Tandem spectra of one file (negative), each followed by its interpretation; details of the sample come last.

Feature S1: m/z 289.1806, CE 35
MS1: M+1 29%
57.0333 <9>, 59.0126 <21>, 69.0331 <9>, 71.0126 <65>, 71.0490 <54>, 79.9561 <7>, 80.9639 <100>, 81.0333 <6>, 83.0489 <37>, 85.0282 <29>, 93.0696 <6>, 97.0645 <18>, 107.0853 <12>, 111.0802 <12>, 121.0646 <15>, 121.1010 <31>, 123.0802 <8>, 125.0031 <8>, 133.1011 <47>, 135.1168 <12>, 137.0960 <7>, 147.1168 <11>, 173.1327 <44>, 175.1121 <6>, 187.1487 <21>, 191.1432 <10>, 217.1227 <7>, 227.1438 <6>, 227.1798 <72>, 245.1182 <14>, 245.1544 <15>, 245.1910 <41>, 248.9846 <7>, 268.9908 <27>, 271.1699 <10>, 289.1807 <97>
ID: C18H25O3-; most likely C18H26O3 as [M-H]-. No structure assigned. RT 105 s.

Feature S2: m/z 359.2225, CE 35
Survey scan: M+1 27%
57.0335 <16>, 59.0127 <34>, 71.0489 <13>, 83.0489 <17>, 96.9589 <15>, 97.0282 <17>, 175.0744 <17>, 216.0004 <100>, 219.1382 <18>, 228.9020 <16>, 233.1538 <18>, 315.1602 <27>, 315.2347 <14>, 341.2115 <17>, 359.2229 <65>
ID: Ion formula probably C22H31O4-. RT 99 s.

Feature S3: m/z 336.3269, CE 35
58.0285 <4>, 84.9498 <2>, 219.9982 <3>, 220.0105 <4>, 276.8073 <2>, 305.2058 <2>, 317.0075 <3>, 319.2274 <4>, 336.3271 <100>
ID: Ion formula probably C22H42NO-. This scan alone may not settle the call. RT 92 s.

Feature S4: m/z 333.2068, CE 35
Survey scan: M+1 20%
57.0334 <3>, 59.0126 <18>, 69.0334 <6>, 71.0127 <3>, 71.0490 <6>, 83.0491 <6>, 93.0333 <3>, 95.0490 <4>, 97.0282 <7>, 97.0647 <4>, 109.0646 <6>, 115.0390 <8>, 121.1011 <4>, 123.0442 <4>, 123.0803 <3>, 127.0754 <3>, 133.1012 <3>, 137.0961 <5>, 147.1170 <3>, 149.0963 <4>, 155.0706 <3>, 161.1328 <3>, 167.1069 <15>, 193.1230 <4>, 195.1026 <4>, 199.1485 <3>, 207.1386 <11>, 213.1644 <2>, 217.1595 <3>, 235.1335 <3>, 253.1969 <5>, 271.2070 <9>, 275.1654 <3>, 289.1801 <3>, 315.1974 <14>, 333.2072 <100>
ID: The ion is C20H29O4-. RT 104 s.

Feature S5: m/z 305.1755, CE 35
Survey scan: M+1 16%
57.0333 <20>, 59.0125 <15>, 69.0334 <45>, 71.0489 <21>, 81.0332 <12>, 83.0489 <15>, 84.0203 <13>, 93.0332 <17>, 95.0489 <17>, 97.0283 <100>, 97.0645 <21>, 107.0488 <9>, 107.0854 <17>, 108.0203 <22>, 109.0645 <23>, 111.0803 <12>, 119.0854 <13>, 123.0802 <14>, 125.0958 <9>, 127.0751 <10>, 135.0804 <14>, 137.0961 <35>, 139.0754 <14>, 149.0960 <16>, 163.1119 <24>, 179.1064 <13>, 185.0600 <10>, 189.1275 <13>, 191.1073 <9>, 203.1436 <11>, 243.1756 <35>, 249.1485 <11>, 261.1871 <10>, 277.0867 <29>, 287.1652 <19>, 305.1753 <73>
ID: Ion formula probably C18H25O4-. This scan alone may not settle the call. RT 86 s.

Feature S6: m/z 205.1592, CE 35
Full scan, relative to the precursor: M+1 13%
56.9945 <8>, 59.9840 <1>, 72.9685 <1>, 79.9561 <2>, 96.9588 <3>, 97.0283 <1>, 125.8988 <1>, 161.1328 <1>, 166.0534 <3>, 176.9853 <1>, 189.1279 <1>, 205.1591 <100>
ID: Ion formula probably C14H21O-. May be an in-source fragment. RT 91 s.

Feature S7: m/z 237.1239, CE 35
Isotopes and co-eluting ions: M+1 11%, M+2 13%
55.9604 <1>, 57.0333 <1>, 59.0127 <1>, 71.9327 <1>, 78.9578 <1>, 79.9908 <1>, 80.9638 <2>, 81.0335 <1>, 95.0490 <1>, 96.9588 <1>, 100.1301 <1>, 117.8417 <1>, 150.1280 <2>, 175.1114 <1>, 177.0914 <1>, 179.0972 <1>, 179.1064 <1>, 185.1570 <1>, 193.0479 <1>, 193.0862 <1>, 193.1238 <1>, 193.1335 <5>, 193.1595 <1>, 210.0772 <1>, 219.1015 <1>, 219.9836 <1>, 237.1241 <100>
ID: The ion is C12H17N2O3-. This scan alone may not settle the call. RT 107 s.

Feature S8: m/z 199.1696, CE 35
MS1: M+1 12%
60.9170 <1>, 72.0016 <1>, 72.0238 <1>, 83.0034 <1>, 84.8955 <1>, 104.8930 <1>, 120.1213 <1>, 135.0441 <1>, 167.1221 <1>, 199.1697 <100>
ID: Ion formula probably C12H23O2-. This scan alone may not settle the call. RT 87 s.

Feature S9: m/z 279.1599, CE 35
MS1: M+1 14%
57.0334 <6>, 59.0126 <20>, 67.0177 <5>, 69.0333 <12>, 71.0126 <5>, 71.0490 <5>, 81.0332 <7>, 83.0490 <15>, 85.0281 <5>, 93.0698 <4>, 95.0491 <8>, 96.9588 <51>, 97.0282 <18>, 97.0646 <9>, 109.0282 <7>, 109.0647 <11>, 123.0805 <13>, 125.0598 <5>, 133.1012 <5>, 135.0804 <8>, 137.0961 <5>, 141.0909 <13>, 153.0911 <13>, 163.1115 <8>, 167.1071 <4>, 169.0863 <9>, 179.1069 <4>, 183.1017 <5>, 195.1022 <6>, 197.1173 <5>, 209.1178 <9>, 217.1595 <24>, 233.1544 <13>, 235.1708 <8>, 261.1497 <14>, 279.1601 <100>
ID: The ion is C16H23O4-. RT 93 s.

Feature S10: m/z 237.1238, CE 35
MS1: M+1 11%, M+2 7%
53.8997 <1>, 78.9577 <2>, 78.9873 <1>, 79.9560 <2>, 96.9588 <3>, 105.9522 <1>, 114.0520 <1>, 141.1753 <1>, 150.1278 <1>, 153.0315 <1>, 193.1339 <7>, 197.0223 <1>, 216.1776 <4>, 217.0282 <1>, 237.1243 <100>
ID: The ion is C12H17N2O3-. This scan alone may not settle the call. RT 85 s.

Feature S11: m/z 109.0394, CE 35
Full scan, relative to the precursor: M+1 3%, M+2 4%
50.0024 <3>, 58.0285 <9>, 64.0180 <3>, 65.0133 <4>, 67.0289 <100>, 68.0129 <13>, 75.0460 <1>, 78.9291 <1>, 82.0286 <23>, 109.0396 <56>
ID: Losses from the precursor: HCN to 82.0286, C2H2O to 67.0289. RT 94 s.

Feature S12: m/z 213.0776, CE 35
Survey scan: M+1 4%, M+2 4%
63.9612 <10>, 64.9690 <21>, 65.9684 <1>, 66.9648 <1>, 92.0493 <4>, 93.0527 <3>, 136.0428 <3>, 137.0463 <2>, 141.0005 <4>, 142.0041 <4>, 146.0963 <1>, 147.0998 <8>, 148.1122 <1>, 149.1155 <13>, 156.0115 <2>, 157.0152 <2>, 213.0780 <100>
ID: Losses from the precursor: C4H8 to 157.0152. Small ions: 157.0152 C6H5O5-. RT 96 s.

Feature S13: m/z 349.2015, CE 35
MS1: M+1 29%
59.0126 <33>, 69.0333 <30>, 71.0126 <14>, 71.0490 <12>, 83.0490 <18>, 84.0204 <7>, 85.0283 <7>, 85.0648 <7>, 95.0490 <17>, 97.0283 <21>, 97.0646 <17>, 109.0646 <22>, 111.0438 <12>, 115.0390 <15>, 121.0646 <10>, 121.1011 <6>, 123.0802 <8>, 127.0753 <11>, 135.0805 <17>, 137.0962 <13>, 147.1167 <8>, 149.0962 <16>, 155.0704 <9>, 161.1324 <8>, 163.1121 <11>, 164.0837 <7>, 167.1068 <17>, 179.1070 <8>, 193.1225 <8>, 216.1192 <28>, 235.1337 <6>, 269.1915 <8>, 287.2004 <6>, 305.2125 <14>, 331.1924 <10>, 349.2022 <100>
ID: The ion is C20H29O5-. This scan alone may not settle the call. RT 90 s.

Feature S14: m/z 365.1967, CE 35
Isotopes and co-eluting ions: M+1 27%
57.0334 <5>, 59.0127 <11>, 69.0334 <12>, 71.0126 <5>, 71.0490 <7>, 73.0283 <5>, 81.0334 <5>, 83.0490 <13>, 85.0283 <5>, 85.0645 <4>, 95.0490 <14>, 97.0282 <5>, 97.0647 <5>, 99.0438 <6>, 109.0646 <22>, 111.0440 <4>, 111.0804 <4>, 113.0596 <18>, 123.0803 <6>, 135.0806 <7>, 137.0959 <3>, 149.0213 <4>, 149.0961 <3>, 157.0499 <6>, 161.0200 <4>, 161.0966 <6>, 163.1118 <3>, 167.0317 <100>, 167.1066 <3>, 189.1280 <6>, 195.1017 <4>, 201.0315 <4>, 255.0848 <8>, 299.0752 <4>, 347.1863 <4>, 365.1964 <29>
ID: C20H29O6-; most likely C20H30O6 as [M-H]-. No structure assigned. RT 97 s.

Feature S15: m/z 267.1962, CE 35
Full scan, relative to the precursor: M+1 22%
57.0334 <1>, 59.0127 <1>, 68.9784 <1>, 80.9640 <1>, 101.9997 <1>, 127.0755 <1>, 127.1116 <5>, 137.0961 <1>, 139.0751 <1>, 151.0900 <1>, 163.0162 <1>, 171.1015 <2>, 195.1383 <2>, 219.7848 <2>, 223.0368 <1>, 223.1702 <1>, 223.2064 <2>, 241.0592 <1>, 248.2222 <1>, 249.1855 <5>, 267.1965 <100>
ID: The ion is C16H27O3-. This scan alone may not settle the call. RT 84 s.

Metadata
Instrument: Q Exactive
Preparation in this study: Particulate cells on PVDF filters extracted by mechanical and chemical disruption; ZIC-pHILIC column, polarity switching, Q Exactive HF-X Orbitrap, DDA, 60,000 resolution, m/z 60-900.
Sample: latitude and longitude as deposited: 48.15 N, 123.01 W; setting: Puget Sound seawater, 8 m depth, summer; time: 48 hours; dose: 90 nM; material: marine particulate matter on filter; treatment: 13C7,15N-labelled homarine; method: HILIC negative mode DDA
Project: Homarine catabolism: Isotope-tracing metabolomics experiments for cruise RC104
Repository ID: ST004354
